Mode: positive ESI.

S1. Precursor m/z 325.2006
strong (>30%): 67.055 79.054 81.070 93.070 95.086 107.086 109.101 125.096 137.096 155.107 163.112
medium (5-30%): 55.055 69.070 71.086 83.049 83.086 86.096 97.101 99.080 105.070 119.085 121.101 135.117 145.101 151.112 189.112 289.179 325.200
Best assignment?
Precursor loses 2 H2O to 289.179. Small ions: 163.112 C11H15O+, 155.107 C9H15O2+, 151.112 C10H15O+, 145.101 C11H13+, 137.096 C9H13O+, 135.117 C10H15+, 125.096 C8H13O+, 121.101 C9H13+, 119.085 C9H11+, 109.101 C8H13+, 107.086 C8H11+, 105.070 C8H9+, 99.080 C6H11O+, 97.101 C7H13+, 95.086 C7H11+, 93.070 C7H9+, 86.096 C5H12N+, 83.086 C6H11+, 83.049 C5H7O+, 81.070 C6H9+, 79.054 C6H7+, 71.086 C5H11+, 69.070 C5H9+, 67.055 C5H7+, 55.055 C4H7+. RT = 284 s

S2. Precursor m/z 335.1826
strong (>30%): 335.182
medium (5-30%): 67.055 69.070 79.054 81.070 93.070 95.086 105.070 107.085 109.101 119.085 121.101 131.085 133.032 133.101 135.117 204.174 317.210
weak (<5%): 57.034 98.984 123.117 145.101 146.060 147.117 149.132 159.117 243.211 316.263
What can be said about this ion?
Ion formula probably C17H28NaO5+. RT = 288 s.
Annotated peaks: 335.182 precursor; 159.117 C12H15+; 149.132 C11H17+; 147.117 C11H15+; 145.101 C11H13+; 135.117 C10H15+; 133.101 C10H13+; 131.085 C10H11+; 123.117 C9H15+; 121.101 C9H13+; 119.085 C9H11+; 109.101 C8H13+; 107.085 C8H11+; 105.070 C8H9+; 95.086 C7H11+; 93.070 C7H9+; 81.070 C6H9+; 79.054 C6H7+; 69.070 C5H9+; 67.055 C5H7+; 57.034 C3H5O+

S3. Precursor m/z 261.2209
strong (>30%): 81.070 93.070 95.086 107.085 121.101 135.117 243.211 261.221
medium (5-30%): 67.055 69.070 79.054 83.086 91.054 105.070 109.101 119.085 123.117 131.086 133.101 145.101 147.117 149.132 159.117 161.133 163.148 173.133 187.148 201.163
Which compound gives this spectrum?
Tentatively the lipid FA 18:3 (C18H30O2, [M+H-H2O]+). RT = 287 s.
Annotated peaks: 261.221 precursor; 243.211 C18H27+; 201.163 C15H21+; 187.148 C14H19+; 173.133 C13H17+; 163.148 C12H19+; 161.133 C12H17+; 159.117 C12H15+; 149.132 C11H17+; 147.117 C11H15+; 145.101 C11H13+; 135.117 C10H15+; 133.101 C10H13+; 131.086 C10H11+; 123.117 C9H15+; 121.101 C9H13+; 119.085 C9H11+; 109.101 C8H13+; 107.085 C8H11+; 105.070 C8H9+; 95.086 C7H11+; 93.070 C7H9+; 91.054 C7H7+; 83.086 C6H11+; 81.070 C6H9+; 79.054 C6H7+; 69.070 C5H9+; 67.055 C5H7+

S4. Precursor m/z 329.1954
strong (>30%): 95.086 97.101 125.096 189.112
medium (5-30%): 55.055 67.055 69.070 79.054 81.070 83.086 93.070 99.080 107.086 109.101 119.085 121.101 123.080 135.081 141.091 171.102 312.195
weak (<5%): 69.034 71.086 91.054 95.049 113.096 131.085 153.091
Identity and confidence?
C17H29O6+; most likely C17H28O6 as [M+H]+. No structure assigned. RT = 289 s.
Annotated peaks: 189.112 C9H17O4+; 171.102 C9H15O3+; 153.091 C9H13O2+; 141.091 C8H13O2+; 135.081 C9H11O+; 125.096 C8H13O+; 123.080 C8H11O+; 121.101 C9H13+; 119.085 C9H11+; 113.096 C7H13O+; 109.101 C8H13+; 107.086 C8H11+; 99.080 C6H11O+; 97.101 C7H13+; 95.086 C7H11+; 93.070 C7H9+; 83.086 C6H11+; 81.070 C6H9+; 79.054 C6H7+; 71.086 C5H11+; 69.070 C5H9+; 69.034 C4H5O+; 67.055 C5H7+; 55.055 C4H7+

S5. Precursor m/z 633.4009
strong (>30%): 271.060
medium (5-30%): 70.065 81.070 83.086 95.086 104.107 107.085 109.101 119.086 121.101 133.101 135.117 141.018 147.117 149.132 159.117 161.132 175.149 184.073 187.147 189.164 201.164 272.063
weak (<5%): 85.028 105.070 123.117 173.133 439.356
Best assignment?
Small ions: 161.132 C12H17+, 159.117 C12H15+, 149.132 C11H17+, 147.117 C11H15+, 135.117 C10H15+, 133.101 C10H13+, 121.101 C9H13+, 119.086 C9H11+, 109.101 C8H13+, 107.085 C8H11+, 104.107 C5H14NO+, 95.086 C7H11+, 83.086 C6H11+, 81.070 C6H9+, 70.065 C4H8N+. RT = 288 s

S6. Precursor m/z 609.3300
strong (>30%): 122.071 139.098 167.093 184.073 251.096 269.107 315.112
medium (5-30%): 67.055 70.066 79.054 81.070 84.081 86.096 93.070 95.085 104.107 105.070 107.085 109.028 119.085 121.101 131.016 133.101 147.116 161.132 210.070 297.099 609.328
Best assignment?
Small ions: 161.132 C12H17+, 147.116 C11H15+, 139.098 C6H11N4+, 133.101 C10H13+, 122.071 C6H8N3+, 121.101 C9H13+, 119.085 C9H11+, 109.028 C6H5O2+, 107.085 C8H11+, 105.070 C8H9+, 104.107 C5H14NO+, 95.085 C7H11+, 93.070 C7H9+, 86.096 C5H12N+, 84.081 C5H10N+, 81.070 C6H9+, 79.054 C6H7+, 70.066 C4H8N+, 67.055 C5H7+. RT = 285 s

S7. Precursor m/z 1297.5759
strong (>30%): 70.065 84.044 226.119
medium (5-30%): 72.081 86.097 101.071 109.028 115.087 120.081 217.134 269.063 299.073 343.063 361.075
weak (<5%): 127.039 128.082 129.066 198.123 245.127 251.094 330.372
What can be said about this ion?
Small ions: 120.081 C8H10N+, 115.087 C5H11N2O+, 109.028 C6H5O2+, 101.071 C4H9N2O+, 86.097 C5H12N+, 84.044 C4H6NO+, 72.081 C4H10N+, 70.065 C4H8N+. RT = 288 s

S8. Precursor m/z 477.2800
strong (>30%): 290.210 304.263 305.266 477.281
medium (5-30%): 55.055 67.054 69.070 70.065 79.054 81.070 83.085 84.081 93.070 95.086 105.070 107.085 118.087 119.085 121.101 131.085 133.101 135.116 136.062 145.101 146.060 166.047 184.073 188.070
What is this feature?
Small ions: 145.101 C11H13+, 136.062 C5H6N5+, 135.116 C10H15+, 133.101 C10H13+, 131.085 C10H11+, 121.101 C9H13+, 119.085 C9H11+, 118.087 C5H12NO2+, 107.085 C8H11+, 105.070 C8H9+, 95.086 C7H11+, 93.070 C7H9+, 84.081 C5H10N+, 83.085 C6H11+, 81.070 C6H9+, 79.054 C6H7+, 70.065 C4H8N+, 69.070 C5H9+, 67.054 C5H7+, 55.055 C4H7+. RT = 285 s

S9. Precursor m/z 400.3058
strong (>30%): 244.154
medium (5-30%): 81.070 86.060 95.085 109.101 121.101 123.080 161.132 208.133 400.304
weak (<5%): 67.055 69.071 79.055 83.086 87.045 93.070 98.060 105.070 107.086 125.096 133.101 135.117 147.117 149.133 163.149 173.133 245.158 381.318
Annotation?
Ion formula probably C22H42NO5+. This spectrum alone may not be enough to confirm it. RT = 290 s.
Structure candidates for C22H41NO5 [M+H]+, most likely first: 2-(heptadecanoylamino)pentanedioic acid, CCCCCCCCCCCCCCCCC(=O)NC(CCC(=O)O)C(=O)O (in silico) 10%; something else 90%
Annotated peaks: 400.304 precursor; 244.154 C12H22NO4+; 208.133 C12H18NO2+; 161.132 C12H17+; 133.101 C10H13+; 123.080 C8H11O+; 121.101 C9H13+; 109.101 C8H13+; 107.086 C8H11+; 105.070 C8H9+; 95.085 C7H11+; 93.070 C7H9+; 86.060 C4H8NO+; 81.070 C6H9+

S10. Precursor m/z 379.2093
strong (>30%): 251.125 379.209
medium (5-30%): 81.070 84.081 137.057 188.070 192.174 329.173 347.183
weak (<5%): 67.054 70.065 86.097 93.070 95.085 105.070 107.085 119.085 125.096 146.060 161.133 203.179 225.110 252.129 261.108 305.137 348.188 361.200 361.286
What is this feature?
Precursor loses CH4O to 347.183. Small ions: 161.133 C12H17+, 125.096 C8H13O+, 119.085 C9H11+, 107.085 C8H11+, 93.070 C7H9+, 86.097 C5H12N+, 84.081 C5H10N+, 81.070 C6H9+, 70.065 C4H8N+, 67.054 C5H7+. RT = 284 s

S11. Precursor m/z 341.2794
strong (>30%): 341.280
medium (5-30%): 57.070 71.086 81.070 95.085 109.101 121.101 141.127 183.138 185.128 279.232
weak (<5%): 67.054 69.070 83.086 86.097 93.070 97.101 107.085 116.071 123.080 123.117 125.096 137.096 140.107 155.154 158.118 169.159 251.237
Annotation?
Ion formula probably C19H37N2O3+. This scan alone may not settle the call. RT = 286 s.
Annotated peaks: 341.280 precursor; 279.232 C18H31O2+; 251.237 C17H31O+; 185.128 C9H17N2O2+; 183.138 C11H19O2+; 169.159 C11H21O+; 158.118 C8H16NO2+; 155.154 C9H19N2+; 141.127 C9H17O+; 140.107 C8H14NO+; 137.096 C9H13O+; 125.096 C8H13O+; 123.117 C9H15+; 123.080 C8H11O+; 121.101 C9H13+; 116.071 C5H10NO2+; 109.101 C8H13+; 107.085 C8H11+; 97.101 C7H13+; 95.085 C7H11+; 93.070 C7H9+; 86.097 C5H12N+; 83.086 C6H11+; 81.070 C6H9+; 71.086 C5H11+; 69.070 C5H9+; 67.054 C5H7+; 57.070 C4H9+

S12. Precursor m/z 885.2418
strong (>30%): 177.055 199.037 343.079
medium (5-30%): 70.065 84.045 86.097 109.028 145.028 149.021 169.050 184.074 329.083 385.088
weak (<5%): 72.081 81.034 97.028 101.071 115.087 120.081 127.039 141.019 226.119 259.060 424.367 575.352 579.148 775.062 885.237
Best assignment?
Small ions: 109.028 C6H5O2+, 86.097 C5H12N+, 84.045 C4H6NO+, 70.065 C4H8N+. RT = 289 s

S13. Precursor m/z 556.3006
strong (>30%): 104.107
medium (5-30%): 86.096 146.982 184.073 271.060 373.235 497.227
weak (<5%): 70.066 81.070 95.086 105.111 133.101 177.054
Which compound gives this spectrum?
C26H48NNaO8P+; most likely C26H48NO8P as [M+Na]+. No structure assigned. Likely class: Glycerophospholipids. RT = 284 s.
Structure candidates for C26H48NO8P [M+Na]+, most likely first: CCCCCc1oc(CCCCCCC(=O)OCC(O)COP(=O)([O-])OCC[N+](C)(C)C)c(C)c1C (in silico) 12%; CCCCCc1oc(CCCCCCC(=O)OC(CO)COP(=O)([O-])OCC[N+](C)(C)C)c(C)c1C (in silico) 5%; something else 83%
Annotated peaks: 497.227 C23H39NaO8P+; 177.054 C10H9O3+; 146.982 C2H5NaO4P+; 104.107 C5H14NO+; 86.096 C5H12N+

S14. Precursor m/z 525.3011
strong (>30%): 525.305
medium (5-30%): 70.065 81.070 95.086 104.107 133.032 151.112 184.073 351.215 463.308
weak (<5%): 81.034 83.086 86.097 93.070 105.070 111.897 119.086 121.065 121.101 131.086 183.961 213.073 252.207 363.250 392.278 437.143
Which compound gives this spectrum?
Precursor loses C6H10O5 to 363.250. Small ions: 151.112 C10H15O+, 131.086 C10H11+, 121.101 C9H13+, 121.065 C8H9O+, 119.086 C9H11+, 105.070 C8H9+, 104.107 C5H14NO+, 95.086 C7H11+, 93.070 C7H9+, 86.097 C5H12N+, 83.086 C6H11+, 81.070 C6H9+, 81.034 C5H5O+, 70.065 C4H8N+. RT = 285 s

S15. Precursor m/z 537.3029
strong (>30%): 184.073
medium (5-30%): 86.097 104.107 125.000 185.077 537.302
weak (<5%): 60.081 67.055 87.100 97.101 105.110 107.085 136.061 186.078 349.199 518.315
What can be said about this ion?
Small ions: 104.107 C5H14NO+, 86.097 C5H12N+. RT = 283 s

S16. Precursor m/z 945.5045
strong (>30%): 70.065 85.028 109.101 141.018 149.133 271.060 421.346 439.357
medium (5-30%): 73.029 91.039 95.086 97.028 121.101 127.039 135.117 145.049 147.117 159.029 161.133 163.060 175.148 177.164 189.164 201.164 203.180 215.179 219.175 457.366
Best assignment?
Small ions: 161.133 C12H17+, 159.029 C6H7O5+, 149.133 C11H17+, 147.117 C11H15+, 141.018 C6H5O4+, 135.117 C10H15+, 127.039 C6H7O3+, 121.101 C9H13+, 109.101 C8H13+, 97.028 C5H5O2+, 95.086 C7H11+, 91.039 C3H7O3+, 85.028 C4H5O2+, 73.029 C3H5O2+, 70.065 C4H8N+. RT = 288 s

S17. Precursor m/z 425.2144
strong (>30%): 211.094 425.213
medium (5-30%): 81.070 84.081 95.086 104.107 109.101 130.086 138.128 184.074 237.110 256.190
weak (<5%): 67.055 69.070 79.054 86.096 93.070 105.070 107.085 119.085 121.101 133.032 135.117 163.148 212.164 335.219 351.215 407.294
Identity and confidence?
Precursor loses C2H2O3 to 351.215. Small ions: 163.148 C12H19+, 138.128 C9H16N+, 135.117 C10H15+, 130.086 C6H12NO2+, 121.101 C9H13+, 119.085 C9H11+, 109.101 C8H13+, 107.085 C8H11+, 105.070 C8H9+, 104.107 C5H14NO+, 95.086 C7H11+, 93.070 C7H9+, 86.096 C5H12N+, 84.081 C5H10N+, 81.070 C6H9+, 79.054 C6H7+, 69.070 C5H9+, 67.055 C5H7+. RT = 283 s

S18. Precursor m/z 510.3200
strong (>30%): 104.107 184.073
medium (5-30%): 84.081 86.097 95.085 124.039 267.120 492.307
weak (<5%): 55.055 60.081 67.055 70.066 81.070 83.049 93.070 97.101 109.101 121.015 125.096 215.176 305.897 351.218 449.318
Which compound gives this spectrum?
Tentatively the lipid LPC 16:1;O (C24H48NO8P, [M+H]+). RT = 284 s.
Annotated peaks: 492.307 C24H47NO7P+; 184.073 C5H15NO4P+; 124.039 C6H6NO2+; 109.101 C8H13+; 104.107 C5H14NO+; 95.085 C7H11+; 93.070 C7H9+; 86.097 C5H12N+; 84.081 C5H10N+

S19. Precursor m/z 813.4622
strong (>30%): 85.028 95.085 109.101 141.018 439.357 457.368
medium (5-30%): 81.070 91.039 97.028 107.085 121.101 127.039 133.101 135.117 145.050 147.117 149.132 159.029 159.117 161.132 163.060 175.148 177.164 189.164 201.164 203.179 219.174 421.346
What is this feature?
[M+H]+ of C42H68O15; a weak lead is Kudzusaponin SA1, CC1(C)CC2C3=CCC4C5(C)CCC(OC6OC(C(=O)O)C(O)C(O)C6OC6OC(CO)C(O)C(O)C6O)C(C)(CO)C5CCC4(C)C3(C)CCC2(C)C(O)C1O or something close to it. RT = 286 s.
Structure candidates for C42H68O15 [M+H]+, most likely first: Kudzusaponin SA1, CC1(C)CC2C3=CCC4C5(C)CCC(OC6OC(C(=O)O)C(O)C(O)C6OC6OC(CO)C(O)C(O)C6O)C(C)(CO)C5CCC4(C)C3(C)CCC2(C)C(O)C1O 9%; CC1(CO)CCC2(CO)C(O)CC3(C)C(=CCC4C5(C)CCC(OC6OC(C(=O)O)C(O)C(OC7OC(CO)C(O)C(O)C7O)C6O)C(C)(C)C5CCC43C)C2C1 5%; something else 86%
Annotated peaks: 457.368 C30H49O3+; 439.357 C30H47O2+; 421.346 C30H45O+; 219.174 C15H23O+; 203.179 C15H23+; 201.164 C15H21+; 189.164 C14H21+; 177.164 C13H21+; 175.148 C13H19+; 163.060 C6H11O5+; 161.132 C12H17+; 159.117 C12H15+; 159.029 C6H7O5+; 149.132 C11H17+; 147.117 C11H15+; 145.050 C6H9O4+; 141.018 C6H5O4+; 135.117 C10H15+; 133.101 C10H13+; 127.039 C6H7O3+; 121.101 C9H13+; 109.101 C8H13+; 107.085 C8H11+; 97.028 C5H5O2+; 95.085 C7H11+; 91.039 C3H7O3+; 85.028 C4H5O2+; 81.070 C6H9+

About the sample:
Source given for the study: C57BL/6N
Mass spectrometer: Q Exactive
Method: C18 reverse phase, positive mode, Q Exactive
Latitude and longitude as deposited: 42.06 N, 87.67 W
Material: control food
Time: post stress
Extract: methanol-water (1:1)
Data set: ONR Primary - Stool
Keywords: sleep, GNPS, ONR, Stool, Metabolomics
